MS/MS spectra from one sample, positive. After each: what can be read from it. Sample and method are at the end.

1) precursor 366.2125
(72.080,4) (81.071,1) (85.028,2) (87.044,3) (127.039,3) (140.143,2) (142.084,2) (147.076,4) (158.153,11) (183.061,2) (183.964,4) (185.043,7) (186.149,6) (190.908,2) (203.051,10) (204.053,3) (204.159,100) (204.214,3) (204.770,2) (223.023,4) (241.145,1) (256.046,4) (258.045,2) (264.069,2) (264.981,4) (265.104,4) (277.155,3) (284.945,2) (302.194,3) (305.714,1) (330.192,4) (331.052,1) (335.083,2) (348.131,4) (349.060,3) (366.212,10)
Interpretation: Ion C16H32NO8+, likely [M+H]+ of C16H31NO8; structure open. Confidence 0.81. Elutes at 0.6 min.
Peak assignments: 366.212 C16H32NO8+ (precursor); 330.192 C16H28NO6+ (2 H2O lost); 204.159 C10H22NO3+; 186.149 C10H20NO2+; 158.153 C9H20NO+

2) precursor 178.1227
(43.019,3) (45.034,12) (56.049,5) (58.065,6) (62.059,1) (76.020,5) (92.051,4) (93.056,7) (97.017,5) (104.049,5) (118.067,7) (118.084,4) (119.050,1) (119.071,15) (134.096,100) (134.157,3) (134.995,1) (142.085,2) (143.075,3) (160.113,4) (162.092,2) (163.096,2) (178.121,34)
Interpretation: Ion C11H16NO+, likely [M+H]+ of C11H15NO; structure open. Confidence 0.89. Elutes at 0.6 min.
Peak assignments: 178.121 C11H16NO+ (precursor); 160.113 C11H14N+ (H2O lost); 134.096 C9H12N+ (C2H4O lost); 104.049 C7H6N+ (C4H10O lost); 58.065 C3H8N+; 56.049 C3H6N+; 45.034 C2H5O+

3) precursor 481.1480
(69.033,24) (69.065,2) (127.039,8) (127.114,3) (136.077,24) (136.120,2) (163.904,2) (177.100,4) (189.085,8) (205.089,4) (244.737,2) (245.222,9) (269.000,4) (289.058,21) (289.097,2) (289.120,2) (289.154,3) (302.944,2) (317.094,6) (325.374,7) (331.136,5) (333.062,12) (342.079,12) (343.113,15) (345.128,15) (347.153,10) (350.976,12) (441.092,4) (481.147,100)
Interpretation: Composition C21H30KO10+; not identified further. Another ion of the same compound would help confirm this. Elutes at 0.7 min.

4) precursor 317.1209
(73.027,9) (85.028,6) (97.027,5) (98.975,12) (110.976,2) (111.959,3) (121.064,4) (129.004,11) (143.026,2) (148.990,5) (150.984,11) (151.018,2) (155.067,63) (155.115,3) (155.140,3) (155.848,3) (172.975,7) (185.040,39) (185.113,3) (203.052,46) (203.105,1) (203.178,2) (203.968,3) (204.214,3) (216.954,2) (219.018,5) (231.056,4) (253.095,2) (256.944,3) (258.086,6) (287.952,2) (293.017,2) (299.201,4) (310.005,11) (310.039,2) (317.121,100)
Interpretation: Ion C12H22NaO8+, likely [M+Na]+ of C12H22O8; structure open. Confidence 0.78. Elutes at 0.9 min.
Peak assignments: 317.121 C12H22NaO8+ (precursor); 203.052 C6H12NaO6+; 155.067 C6H12NaO3+; 150.984 CH4NaO7+; 129.004 CH5O7+; 121.064 C8H9O+; 97.027 C3H6NaO2+; 85.028 C4H5O2+

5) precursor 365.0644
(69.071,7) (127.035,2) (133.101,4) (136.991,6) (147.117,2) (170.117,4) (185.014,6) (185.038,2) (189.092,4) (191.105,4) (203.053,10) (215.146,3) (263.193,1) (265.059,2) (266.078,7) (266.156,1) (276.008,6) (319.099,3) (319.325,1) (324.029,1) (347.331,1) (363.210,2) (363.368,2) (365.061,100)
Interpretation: Fragments with one fitting formula: 147.117 C11H15+, 133.101 C10H13+. Elutes at 1.1 min.

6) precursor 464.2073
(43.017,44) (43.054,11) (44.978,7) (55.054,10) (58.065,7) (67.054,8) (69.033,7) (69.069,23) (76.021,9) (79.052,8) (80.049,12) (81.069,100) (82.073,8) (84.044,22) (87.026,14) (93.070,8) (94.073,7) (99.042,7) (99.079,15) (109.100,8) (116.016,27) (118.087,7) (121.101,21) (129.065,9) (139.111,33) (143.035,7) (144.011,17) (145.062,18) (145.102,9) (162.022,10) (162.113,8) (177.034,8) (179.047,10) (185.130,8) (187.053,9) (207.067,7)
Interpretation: Ion formula probably C19H34N3O8S+. Confidence 0.65. Elutes at 1.4 min.
Structure candidates for C19H33N3O8S [M+H]+, most likely first: GSHNA, CCCCCC1OC(O)CC1SCC(NC(=O)CCC(N)C(=O)O)C(=O)NCC(=O)O: 38%; CCCCCC1(O)CC(SCC(NC(=O)CCC(N)C(=O)O)C(=O)NCC(=O)O)CO1: 12%; other: 50%
Peak assignments: 207.067 C8H15O4S+; 162.113 C7H16NO3+; 162.022 C5H8NO3S+; 145.102 C11H13+; 145.062 C8H7N3+•; 144.011 C5H6NO2S+; 139.111 C9H15O+; 129.065 C5H9N2O2+; 121.101 C9H13+; 118.087 C5H12NO2+; 116.016 C4H6NOS+; 109.100 C8H13+; 93.070 C7H9+; 87.026 C4H7S+; 84.044 C4H6NO+; 81.069 C6H9+; 80.049 C5H6N+; 76.021 C2H6NS+; 69.069 C5H9+; 69.033 C4H5O+; 67.054 C5H7+; 58.065 C3H8N+; 55.054 C4H7+; 44.978 CHS+; 43.054 C3H7+; 43.017 C2H3O+

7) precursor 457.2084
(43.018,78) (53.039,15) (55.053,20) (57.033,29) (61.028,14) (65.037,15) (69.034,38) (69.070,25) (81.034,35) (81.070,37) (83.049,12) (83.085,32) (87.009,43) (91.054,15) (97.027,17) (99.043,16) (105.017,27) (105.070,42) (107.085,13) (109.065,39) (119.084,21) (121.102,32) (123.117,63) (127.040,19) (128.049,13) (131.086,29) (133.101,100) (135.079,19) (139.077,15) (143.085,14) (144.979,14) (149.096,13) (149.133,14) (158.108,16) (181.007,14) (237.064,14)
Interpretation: Ion formula probably C22H33O10+. Another ion of the same compound would help confirm this. Confidence 0.76. Elutes at 1.4 min.
Peak assignments: 158.108 C12H14+•; 149.133 C11H17+; 149.096 C10H13O+; 143.085 C11H11+; 135.079 C9H11O+; 133.101 C10H13+; 131.086 C10H11+; 127.040 C6H7O3+; 123.117 C9H15+; 121.102 C9H13+; 109.065 C7H9O+; 107.085 C8H11+; 105.070 C8H9+; 105.017 C3H5O4+; 91.054 C7H7+; 87.009 C3H3O3+; 83.085 C6H11+; 83.049 C5H7O+; 81.070 C6H9+; 81.034 C5H5O+; 69.070 C5H9+; 69.034 C4H5O+; 65.037 C5H5+; 61.028 C2H5O2+; 57.033 C3H5O+; 55.053 C4H7+; 53.039 C4H5+; 43.018 C2H3O+

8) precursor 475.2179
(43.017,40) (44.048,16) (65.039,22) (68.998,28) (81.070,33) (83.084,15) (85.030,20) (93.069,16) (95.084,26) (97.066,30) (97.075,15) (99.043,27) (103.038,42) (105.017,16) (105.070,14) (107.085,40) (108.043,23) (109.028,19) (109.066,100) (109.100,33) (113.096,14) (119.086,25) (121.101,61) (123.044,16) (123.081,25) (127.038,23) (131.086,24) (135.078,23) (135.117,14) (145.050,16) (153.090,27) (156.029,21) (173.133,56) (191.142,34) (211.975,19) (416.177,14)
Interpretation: Fragments with one fitting formula: 173.133 C13H17+, 135.117 C10H15+, 131.086 C10H11+, 123.081 C8H11O+, 121.101 C9H13+, 119.086 C9H11+, 109.100 C8H13+, 107.085 C8H11+, 105.070 C8H9+, 105.017 C3H5O4+, 103.038 C4H7O3+, 97.075 C5H9N2+, 97.066 C6H9O+, 83.084 C6H11+, 81.070 C6H9+, 65.039 C5H5+, 43.017 C2H3O+. Elutes at 1.4 min.

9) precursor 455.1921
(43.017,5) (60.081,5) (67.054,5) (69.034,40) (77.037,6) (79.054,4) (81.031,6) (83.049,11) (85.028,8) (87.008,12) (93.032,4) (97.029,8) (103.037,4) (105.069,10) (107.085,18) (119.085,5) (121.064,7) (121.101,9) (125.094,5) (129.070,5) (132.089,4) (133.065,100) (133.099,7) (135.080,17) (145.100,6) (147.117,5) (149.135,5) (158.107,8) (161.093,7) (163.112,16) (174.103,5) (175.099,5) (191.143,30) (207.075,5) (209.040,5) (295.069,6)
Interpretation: Ion formula probably C22H31O10+. Confidence 0.59. Elutes at 1.5 min.
Peak assignments: 191.143 C13H19O+; 163.112 C11H15O+; 147.117 C11H15+; 145.100 C11H13+; 135.080 C9H11O+; 133.065 C9H9O+; 129.070 C10H9+; 121.101 C9H13+; 121.064 C8H9O+; 119.085 C9H11+; 107.085 C8H11+; 105.069 C8H9+; 97.029 C5H5O2+; 93.032 C6H5O+; 87.008 C3H3O3+; 85.028 C4H5O2+; 83.049 C5H7O+; 79.054 C6H7+; 69.034 C4H5O+; 67.054 C5H7+; 43.017 C2H3O+

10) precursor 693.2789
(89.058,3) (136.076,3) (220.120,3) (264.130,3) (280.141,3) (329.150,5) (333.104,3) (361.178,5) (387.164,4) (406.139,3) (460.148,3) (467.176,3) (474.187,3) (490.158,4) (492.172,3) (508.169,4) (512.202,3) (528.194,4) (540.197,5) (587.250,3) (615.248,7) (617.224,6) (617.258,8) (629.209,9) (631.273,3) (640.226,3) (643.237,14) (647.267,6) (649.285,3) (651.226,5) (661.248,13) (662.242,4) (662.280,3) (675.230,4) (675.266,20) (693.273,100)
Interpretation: Ranked ion formulas (unconfirmed): C38H42N2NaO9+ (92% of fragment height). Precursor loses H2O to 675.266, CH4O to 661.248, CO2 to 649.285. Fragments with one fitting formula: 89.058 C4H9O2+. Elutes at 1.6 min.

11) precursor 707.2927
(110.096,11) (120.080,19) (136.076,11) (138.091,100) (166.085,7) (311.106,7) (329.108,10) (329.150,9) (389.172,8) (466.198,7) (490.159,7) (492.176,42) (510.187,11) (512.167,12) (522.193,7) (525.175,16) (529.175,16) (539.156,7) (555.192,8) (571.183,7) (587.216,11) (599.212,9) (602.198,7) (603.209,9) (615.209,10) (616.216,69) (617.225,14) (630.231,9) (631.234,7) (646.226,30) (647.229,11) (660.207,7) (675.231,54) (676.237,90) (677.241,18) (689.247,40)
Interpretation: Fragments with one fitting formula: 120.080 C8H10N+, 110.096 C7H12N+. Possible markers: 120.080 (phenylalanine immonium). Elutes at 1.6 min.

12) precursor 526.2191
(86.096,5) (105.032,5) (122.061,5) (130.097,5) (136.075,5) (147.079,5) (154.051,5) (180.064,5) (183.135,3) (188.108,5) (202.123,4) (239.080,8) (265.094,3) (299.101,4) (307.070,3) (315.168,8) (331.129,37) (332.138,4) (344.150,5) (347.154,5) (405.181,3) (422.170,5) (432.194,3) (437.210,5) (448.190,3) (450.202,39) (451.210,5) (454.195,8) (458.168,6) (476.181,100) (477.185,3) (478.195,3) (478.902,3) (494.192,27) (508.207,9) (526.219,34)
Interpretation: Precursor loses CH4O to 494.192. Fragments with one fitting formula: 122.061 C7H8NO+. Elutes at 1.8 min.

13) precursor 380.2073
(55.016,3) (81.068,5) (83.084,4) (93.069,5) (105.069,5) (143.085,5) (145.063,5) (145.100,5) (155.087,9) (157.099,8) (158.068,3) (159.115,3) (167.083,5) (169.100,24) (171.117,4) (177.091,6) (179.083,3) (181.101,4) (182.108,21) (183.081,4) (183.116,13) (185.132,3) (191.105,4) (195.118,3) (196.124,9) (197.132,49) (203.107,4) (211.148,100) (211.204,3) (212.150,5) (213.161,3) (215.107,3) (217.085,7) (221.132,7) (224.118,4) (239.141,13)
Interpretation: Ion formula probably C20H30NO6+. Confidence 0.56. Elutes at 1.9 min.
Peak assignments: 239.141 C17H19O+; 221.132 C17H17+; 217.085 C13H13O3+; 211.148 C16H19+; 197.132 C15H17+; 183.116 C14H15+; 183.081 C13H11O+; 182.108 C14H14+•; 181.101 C14H13+; 177.091 C11H13O2+; 171.117 C13H15+; 169.100 C13H13+; 145.100 C11H13+; 143.085 C11H11+; 105.069 C8H9+; 93.069 C7H9+

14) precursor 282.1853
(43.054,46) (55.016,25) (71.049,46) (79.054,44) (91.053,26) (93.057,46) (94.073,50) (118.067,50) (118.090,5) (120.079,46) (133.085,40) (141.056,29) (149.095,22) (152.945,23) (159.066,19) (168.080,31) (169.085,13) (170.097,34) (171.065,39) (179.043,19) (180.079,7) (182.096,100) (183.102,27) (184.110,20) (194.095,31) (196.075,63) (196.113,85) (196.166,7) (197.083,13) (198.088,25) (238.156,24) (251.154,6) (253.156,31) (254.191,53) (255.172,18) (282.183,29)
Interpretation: Ion formula probably C19H24NO+. Confidence 0.63. Elutes at 2.2 min.
Peak assignments: 282.183 C19H24NO+ (precursor); 255.172 C18H23O+ (HCN lost); 254.191 C18H24N+ (CO lost); 197.083 C13H11NO+•; 196.113 C14H14N+ (C5H10O lost); 196.075 C13H10NO+ (C6H14 lost); 194.095 C14H12N+ (C5H12O lost); 182.096 C13H12N+; 170.097 C12H12N+; 168.080 C12H10N+; 149.095 C10H13O+; 141.056 C10H7N+•; 93.057 C6H7N+•; 91.053 C7H7+; 79.054 C6H7+; 71.049 C4H7O+; 43.054 C3H7+

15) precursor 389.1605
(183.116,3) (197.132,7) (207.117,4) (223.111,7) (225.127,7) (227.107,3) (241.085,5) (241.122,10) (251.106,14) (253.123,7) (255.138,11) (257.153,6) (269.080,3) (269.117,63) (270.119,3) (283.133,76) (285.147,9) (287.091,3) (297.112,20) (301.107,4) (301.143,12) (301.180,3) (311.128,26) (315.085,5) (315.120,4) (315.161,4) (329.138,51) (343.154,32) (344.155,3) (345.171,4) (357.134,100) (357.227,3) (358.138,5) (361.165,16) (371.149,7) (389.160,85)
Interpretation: Ion formula probably C21H25O7+. A better scan would help confirm this. Confidence 0.75. Elutes at 2.3 min.
Peak assignments: 389.160 C21H25O7+ (precursor); 371.149 C21H23O6+ (H2O lost); 361.165 C20H25O6+ (CO lost); 357.134 C20H21O6+ (CH4O lost); 345.171 C20H25O5+ (CO2 lost); 343.154 C20H23O5+ (CH2O2 lost); 329.138 C19H21O5+ (C2H4O2 lost); 315.085 C17H15O6+ (C4H10O lost); 311.128 C19H19O4+ (C2H6O3 lost); 301.143 C18H21O4+ (C3H4O3 lost); 297.112 C18H17O4+ (C3H8O3 lost); 285.147 C18H21O3+; 283.133 C18H19O3+; 269.117 C17H17O3+; 257.153 C17H21O2+; 255.138 C17H19O2+; 253.123 C17H17O2+; 251.106 C17H15O2+; 241.122 C16H17O2+; 241.085 C15H13O3+; 225.127 C16H17O+; 223.111 C16H15O+; 197.132 C15H17+

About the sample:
Source: Thapsia garganica
Preparation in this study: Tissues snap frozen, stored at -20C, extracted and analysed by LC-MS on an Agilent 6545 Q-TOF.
Study: Thapsia Chemical Defense
